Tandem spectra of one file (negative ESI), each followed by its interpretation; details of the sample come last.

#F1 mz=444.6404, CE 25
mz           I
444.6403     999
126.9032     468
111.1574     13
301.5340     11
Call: Likely inorganic or metal-containing ion. A better scan would help confirm this. It comes off at 17.4 min.

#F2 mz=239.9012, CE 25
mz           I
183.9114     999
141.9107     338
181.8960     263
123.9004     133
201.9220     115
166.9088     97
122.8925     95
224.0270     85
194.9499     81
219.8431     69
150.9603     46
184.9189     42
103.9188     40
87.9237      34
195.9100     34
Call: Likely inorganic or metal-containing ion. The spectrum may be mixed. It comes off at 17.4 min.

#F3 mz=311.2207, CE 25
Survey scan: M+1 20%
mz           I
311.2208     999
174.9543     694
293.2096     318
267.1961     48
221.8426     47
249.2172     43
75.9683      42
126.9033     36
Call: Tentative composition C18H31O4-. It comes off at 17.5 min.

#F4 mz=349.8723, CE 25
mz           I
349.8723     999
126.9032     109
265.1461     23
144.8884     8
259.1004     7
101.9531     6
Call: Likely inorganic or metal-containing ion. It comes off at 17.5 min.

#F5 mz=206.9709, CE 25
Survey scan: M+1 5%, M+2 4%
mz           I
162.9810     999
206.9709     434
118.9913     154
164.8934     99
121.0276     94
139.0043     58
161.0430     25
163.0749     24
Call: Likely inorganic or metal-containing ion. A better scan would help confirm this. It comes off at 17.6 min.

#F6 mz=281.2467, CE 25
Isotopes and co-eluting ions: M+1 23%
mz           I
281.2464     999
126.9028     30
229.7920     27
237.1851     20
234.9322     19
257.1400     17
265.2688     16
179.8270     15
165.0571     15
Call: Tentative composition C18H33O2-. It comes off at 17.5 min.

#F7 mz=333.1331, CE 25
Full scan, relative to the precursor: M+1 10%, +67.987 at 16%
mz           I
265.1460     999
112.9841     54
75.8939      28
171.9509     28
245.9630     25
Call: Tentatively Dodecyl sulfate, CCCCCCCCCCCCOS(=O)(=O)O or a related isomer (C12H26O4S, [M-H+HCOONa]-). Another ion of the same compound would help confirm this. It comes off at 17.5 min.

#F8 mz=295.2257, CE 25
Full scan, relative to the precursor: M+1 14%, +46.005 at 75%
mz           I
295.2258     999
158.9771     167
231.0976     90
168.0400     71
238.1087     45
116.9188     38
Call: Tentative composition C18H31O3-. It comes off at 17.6 min.

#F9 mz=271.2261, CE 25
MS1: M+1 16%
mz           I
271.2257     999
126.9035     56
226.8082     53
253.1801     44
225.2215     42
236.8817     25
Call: The ion is C16H31O3-. It comes off at 17.5 min.

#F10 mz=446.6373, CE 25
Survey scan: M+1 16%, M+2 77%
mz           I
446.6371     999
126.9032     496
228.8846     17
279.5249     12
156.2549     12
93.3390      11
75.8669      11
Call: Likely inorganic or metal-containing ion. A better scan would help confirm this. It comes off at 17.6 min.

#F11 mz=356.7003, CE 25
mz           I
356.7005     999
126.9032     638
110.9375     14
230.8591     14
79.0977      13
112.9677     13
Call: Likely inorganic or metal-containing ion. It comes off at 17.6 min.

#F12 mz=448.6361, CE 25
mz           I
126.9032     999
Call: Likely inorganic or metal-containing ion. It comes off at 17.6 min.

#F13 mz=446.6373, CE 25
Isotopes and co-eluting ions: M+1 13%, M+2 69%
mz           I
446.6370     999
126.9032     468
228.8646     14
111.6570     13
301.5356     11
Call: Likely inorganic or metal-containing ion. A better scan would help confirm this. It comes off at 17.5 min.

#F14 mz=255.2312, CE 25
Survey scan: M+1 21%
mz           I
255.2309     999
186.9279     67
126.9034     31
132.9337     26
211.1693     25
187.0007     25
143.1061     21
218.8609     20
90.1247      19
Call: Tentative composition C16H31O2-. It comes off at 17.4 min.

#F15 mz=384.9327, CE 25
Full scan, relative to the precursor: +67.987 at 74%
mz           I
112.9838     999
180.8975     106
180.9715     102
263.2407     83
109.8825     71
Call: Likely inorganic or metal-containing ion. It comes off at 17.5 min.

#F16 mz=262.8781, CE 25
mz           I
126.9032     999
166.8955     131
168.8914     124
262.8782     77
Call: Likely inorganic or metal-containing ion. The spectrum may be mixed. It comes off at 17.6 min.

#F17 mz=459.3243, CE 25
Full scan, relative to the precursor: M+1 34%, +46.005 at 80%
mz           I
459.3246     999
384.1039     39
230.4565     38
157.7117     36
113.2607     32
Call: Tentative composition C32H43O2-. Another ion of the same compound would help confirm this. It comes off at 17.5 min.

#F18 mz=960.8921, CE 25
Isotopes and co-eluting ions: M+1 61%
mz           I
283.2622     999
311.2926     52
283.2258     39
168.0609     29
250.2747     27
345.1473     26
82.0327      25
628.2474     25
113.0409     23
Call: Tentative composition C61H118NO6-. A better scan would help confirm this. It comes off at 17.5 min.

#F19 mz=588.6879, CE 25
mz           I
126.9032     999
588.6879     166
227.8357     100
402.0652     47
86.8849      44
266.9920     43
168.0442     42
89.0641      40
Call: Likely inorganic or metal-containing ion. It comes off at 17.6 min.

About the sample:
Instrument: Thermo Q Exactive Plus Orbitrap
Run details: method: negative mode, reversed phase C18; run type: pooled QC; material: Liver; chromatography: Reversed phase; ACQUITY UPLC CSH C18 (100 x 2.1mm,1.7um)
Dataset: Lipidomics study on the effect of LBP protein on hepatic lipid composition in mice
